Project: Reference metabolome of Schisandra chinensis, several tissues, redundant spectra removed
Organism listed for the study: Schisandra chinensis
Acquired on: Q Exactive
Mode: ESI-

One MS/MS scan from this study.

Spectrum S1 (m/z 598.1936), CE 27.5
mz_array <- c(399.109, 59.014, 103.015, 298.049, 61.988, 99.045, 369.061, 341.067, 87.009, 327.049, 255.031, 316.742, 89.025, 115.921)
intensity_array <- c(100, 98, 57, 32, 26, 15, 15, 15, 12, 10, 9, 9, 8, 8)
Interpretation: Fragments with one fitting formula: 99.045 C5H7O2-, 87.009 C3H3O3-, 59.014 C2H3O2-. Formula: undetermined. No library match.
